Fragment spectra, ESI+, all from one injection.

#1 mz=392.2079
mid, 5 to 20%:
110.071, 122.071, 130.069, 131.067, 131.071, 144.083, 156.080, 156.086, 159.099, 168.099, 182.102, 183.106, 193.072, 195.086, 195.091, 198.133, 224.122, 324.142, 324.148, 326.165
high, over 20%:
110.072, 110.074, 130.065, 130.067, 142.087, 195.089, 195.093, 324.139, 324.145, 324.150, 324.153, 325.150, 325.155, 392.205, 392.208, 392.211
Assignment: Best ion formula, uncertain: C22H26N5O2+.

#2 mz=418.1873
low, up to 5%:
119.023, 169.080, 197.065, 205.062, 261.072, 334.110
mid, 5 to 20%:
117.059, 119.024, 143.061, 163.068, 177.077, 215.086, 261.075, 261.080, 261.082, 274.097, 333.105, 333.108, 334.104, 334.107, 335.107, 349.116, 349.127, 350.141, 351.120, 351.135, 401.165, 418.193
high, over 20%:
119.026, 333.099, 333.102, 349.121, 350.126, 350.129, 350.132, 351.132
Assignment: Reads as metal adduct ion.

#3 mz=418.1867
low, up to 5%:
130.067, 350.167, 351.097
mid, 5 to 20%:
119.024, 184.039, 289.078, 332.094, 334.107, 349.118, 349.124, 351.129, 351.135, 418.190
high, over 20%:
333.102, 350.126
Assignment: Reads as metal adduct ion.

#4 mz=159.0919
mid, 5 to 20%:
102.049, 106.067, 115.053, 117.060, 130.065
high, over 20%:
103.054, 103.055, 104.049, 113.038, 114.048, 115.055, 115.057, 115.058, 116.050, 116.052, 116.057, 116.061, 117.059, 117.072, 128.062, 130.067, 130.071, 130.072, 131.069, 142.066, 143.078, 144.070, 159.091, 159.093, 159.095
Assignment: Best ion formula, uncertain: C10H11N2+. A better scan would help confirm this.

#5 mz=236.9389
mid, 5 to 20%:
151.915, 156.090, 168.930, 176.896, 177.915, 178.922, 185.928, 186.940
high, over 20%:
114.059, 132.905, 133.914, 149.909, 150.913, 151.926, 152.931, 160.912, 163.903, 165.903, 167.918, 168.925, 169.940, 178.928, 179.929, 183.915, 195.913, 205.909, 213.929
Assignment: Reads as inorganic or metal-containing ion.

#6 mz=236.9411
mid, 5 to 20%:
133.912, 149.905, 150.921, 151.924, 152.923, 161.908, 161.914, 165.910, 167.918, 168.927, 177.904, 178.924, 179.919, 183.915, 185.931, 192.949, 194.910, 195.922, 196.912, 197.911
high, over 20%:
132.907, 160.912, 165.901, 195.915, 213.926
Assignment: Reads as inorganic or metal-containing ion.

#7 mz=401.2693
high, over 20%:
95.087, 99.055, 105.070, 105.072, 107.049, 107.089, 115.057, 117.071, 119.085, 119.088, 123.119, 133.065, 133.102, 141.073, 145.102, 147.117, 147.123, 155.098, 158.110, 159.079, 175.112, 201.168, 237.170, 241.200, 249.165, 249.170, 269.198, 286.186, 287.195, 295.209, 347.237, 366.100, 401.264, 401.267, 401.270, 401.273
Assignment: Best ion formula, uncertain: C25H37O4+.

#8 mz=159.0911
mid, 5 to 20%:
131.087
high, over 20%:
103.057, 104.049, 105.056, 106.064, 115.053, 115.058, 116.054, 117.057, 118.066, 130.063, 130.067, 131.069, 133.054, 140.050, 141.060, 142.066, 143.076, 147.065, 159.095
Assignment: Best ion formula, uncertain: C10H11N2+. Much of the strong signal is not assigned to this ion.

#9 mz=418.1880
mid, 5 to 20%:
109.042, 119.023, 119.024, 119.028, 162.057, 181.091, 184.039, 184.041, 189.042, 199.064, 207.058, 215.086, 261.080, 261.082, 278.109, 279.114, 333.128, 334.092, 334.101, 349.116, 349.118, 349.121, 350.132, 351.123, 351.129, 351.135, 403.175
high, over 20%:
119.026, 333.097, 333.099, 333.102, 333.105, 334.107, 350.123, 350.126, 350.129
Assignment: Reads as metal adduct ion.

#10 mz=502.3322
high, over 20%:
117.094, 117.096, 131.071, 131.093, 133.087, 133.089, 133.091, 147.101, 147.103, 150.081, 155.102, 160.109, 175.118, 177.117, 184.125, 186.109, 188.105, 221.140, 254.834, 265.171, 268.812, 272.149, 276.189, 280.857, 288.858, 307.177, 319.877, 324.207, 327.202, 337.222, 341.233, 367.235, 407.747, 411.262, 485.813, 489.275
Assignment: Best ion formula, uncertain: C25H48N3O5S+. This spectrum alone may not be enough to confirm it.
Fragment ions: 337.222 C20H33O2S+ | 327.202 C18H31O3S+ | 147.101 C7H15O3+ | 131.071 C6H11O3+

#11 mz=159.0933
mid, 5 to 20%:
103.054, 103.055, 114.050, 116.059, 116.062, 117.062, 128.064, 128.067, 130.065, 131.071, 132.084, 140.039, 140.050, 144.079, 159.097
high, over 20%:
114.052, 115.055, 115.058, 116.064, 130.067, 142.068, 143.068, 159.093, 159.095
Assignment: Ion C10H11N2+, likely [M+H]+ of C10H10N2; structure open.

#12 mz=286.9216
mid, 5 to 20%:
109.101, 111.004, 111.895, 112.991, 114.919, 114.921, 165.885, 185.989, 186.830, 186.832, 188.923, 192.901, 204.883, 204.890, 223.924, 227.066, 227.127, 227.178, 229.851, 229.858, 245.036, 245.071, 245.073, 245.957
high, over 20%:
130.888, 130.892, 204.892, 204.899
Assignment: Reads as inorganic or metal-containing ion.

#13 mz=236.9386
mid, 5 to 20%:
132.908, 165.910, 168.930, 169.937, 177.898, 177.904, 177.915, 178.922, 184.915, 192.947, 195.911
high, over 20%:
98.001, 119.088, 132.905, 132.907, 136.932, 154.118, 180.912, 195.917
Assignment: Reads as inorganic or metal-containing ion.

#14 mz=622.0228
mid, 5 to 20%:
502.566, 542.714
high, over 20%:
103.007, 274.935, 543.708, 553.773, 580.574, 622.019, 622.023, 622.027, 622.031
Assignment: Reads as inorganic or metal-containing ion.

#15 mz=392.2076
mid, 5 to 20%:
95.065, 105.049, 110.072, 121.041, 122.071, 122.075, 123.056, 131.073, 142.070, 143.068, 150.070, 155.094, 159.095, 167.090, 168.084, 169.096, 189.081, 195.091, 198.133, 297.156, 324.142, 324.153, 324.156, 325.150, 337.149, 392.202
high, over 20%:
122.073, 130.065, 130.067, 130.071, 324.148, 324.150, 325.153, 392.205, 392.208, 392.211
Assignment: Best ion formula, uncertain: C22H26N5O2+.

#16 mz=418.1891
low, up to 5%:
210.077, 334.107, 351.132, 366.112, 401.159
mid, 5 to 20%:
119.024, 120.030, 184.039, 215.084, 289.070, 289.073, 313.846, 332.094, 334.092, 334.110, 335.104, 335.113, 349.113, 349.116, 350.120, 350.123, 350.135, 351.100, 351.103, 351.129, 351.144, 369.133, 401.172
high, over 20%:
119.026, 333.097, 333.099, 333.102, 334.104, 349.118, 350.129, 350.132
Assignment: Reads as metal adduct ion.

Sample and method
Listed for the study as a whole: Penicillium atramentosum, Vibrio cholerae O1 biovar El Tor
Mass spectrometer: timsTOF fleX
Preparation in this study: LC-TIMS-MS/MS and MALDI-TIMS-qTOF imaging on a timsTOF fleX; samples at 1 mg/mL in methanol.
Method: timsTOF fleX
Dataset: TIMSCONVERT Raw Data LC-TIMS-MS/MS MALDI-TIMS-qTOF-DD MAALDI-TIMS-qTOF-IMS
Keywords: timsconvert, penicillium, vibrio cholerae
Accession: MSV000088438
